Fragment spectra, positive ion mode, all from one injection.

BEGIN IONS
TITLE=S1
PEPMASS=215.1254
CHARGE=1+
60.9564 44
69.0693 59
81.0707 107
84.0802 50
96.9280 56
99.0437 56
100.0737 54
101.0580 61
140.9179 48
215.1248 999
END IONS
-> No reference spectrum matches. No formula scored well. Fragments with one fitting formula: 84.0802 C5H10N+, 69.0693 C5H9+. Possible markers: 84.0802 (lysine or pipecolate immonium). Elutes at 10.4 min.

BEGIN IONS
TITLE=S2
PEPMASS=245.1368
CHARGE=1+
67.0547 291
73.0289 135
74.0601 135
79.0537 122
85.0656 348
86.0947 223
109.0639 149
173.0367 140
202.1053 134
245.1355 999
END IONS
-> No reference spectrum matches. No formula scored well. Fragments with one fitting formula: 79.0537 C6H7+, 74.0601 C3H8NO+, 67.0547 C5H7+. Elutes at 10.4 min.

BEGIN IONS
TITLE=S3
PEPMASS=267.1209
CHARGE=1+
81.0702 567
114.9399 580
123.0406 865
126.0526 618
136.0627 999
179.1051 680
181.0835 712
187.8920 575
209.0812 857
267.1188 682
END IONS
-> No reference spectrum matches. No formula scored well. Fragments with one fitting formula: 81.0702 C6H9+. Elutes at 10.5 min.

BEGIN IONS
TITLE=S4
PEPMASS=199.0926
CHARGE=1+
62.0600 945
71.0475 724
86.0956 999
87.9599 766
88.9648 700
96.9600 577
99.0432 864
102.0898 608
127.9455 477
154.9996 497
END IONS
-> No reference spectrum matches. No formula scored well. Fragments with one fitting formula: 62.0600 C2H8NO+. Elutes at 10.5 min.

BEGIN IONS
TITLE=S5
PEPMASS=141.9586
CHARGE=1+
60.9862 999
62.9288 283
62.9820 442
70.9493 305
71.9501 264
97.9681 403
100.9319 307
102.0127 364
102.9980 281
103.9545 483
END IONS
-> Likely inorganic or metal-containing ion. Elutes at 10.5 min.

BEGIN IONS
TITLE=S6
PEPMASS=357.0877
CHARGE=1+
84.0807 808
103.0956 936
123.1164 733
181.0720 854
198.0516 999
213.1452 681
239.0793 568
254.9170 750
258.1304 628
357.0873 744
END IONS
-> Tentatively Penicillin G, CC1(C)SC2C(NC(=O)Cc3ccccc3)C(=O)N2C1C(=O)O or a related isomer (C16H18N2O4S, [M+Na]+). Elutes at 10.5 min.

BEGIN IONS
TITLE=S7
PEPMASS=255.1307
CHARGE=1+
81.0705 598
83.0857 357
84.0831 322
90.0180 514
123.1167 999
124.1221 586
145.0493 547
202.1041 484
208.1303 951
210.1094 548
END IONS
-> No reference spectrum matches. No formula scored well. Mass differences fit CH3NO to 210.1094. Fragments with one fitting formula: 83.0857 C6H11+, 81.0705 C6H9+. Elutes at 10.5 min.

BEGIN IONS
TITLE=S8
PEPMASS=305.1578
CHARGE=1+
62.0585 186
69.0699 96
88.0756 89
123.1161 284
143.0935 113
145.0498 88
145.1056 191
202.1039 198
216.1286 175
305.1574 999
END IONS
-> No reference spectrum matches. No formula scored well. Fragments with one fitting formula: 123.1161 C9H15+, 88.0756 C4H10NO+, 69.0699 C5H9+. Elutes at 10.6 min.

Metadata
Source: Homo sapiens
Instrument: 6540 Q-TOF LC/MS
This injection: treatment: IL-12/IL-18 cytokines; time: 16 h; material: MAIT cells (CD161+ TCR Va7.2+), intracellular extract
Project: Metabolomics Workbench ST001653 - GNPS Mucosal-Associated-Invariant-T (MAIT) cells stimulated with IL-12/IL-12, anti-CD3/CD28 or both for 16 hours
